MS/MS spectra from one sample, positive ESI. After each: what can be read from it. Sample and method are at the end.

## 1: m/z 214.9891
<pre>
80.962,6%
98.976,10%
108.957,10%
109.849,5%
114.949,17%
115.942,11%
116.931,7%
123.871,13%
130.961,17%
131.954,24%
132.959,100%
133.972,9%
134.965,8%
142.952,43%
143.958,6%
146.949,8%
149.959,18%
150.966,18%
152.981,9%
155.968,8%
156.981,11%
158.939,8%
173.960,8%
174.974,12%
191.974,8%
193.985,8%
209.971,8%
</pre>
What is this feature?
Reads as inorganic or metal-containing ion. A better scan would help confirm this. (p = 0.78). Retention time: 0.2 min.

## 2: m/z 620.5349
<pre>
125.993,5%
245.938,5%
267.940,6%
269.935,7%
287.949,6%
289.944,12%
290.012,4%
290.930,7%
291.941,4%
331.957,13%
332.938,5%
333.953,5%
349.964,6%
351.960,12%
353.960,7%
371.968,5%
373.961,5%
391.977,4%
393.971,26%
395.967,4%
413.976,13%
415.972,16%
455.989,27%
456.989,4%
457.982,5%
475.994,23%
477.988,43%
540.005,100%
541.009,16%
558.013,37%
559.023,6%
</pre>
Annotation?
Reads as inorganic or metal-containing ion. (p = 0.80). Retention time: 0.4 min.

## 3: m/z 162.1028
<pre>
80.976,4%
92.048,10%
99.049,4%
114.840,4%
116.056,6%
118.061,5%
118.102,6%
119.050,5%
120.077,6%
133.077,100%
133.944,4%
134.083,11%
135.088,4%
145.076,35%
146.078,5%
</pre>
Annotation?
C9H12N3+; most likely C9H11N3 as [M+H]+. No structure assigned. A better scan would help confirm this. (p = 0.88). Retention time: 0.5 min.
Fragment ions: 92.048 C6H6N+ (C3H6N2 lost) | 133.077 C8H9N2+ (CH3N lost) | 145.076 C9H9N2+ (NH3 lost)

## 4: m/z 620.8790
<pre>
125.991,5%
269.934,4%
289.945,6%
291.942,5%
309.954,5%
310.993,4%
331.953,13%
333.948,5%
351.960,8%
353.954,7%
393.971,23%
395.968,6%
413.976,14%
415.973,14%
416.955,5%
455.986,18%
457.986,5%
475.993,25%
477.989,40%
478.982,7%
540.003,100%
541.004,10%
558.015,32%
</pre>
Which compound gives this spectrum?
Reads as inorganic or metal-containing ion. (p = 0.80). Retention time: 0.8 min.

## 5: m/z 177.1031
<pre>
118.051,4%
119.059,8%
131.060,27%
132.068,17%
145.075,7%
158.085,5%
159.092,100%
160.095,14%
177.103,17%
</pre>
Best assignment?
C10H13N2O+; most likely C10H12N2O as [M+H]+. No structure assigned. A better scan would help confirm this. (p = 0.73). Retention time: 0.8 min.
Fragment ions: 119.059 C7H7N2+ (C3H6O lost) | 131.060 C8H7N2+ (C2H6O lost) | 145.075 C9H9N2+ (CH4O lost) | 159.092 C10H11N2+ (H2O lost) | 177.103 precursor
Ranked candidates for C10H12N2O [M+H]+: 3-(1H-benzimidazol-2-yl)propan-1-ol, OCCCc1nc2ccccc2[nH]1 (32%) | something else (68%)

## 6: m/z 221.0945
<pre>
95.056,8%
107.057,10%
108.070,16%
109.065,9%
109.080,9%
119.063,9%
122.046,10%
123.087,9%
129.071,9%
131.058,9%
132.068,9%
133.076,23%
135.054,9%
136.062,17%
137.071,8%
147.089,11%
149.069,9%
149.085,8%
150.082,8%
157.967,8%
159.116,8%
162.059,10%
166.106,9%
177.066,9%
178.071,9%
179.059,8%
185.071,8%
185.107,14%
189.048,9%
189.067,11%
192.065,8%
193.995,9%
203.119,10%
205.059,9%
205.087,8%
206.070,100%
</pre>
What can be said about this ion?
Formula candidates: C8H17N2O3S+, score 0.12. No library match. Retention time: 0.9 min.

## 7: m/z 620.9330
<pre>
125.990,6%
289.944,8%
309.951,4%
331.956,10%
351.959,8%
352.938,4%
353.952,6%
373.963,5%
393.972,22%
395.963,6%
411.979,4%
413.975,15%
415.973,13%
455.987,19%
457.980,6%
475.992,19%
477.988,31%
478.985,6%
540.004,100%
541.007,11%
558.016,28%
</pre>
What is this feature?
Reads as inorganic or metal-containing ion. (p = 0.80). Retention time: 1.0 min.

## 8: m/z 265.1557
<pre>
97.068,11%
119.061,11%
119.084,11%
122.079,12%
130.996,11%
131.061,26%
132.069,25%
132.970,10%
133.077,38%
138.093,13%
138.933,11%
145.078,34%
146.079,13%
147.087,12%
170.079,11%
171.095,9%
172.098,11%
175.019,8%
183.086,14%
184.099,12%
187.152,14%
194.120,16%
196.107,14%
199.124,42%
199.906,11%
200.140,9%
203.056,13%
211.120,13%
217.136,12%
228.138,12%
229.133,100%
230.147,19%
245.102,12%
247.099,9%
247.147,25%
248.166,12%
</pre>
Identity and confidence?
Mass differences fit H2O to 247.147. Formula candidates: C12H26O4P+, score 0.75; C14H21N2O3+, score 0.13. The first would be C12H25O4P as [M+H]+. If C12H26O4P+: fragment formulas: 247.147 C12H24O3P+, 119.084 C9H11+. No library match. Retention time: 1.1 min.

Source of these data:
Acquired on: impact
Extract: carbon solid-phase filter
Material: sea surface water
Method: injection 20 uL
Dataset: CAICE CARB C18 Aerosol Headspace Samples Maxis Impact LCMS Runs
Keywords: CAICE
Accession: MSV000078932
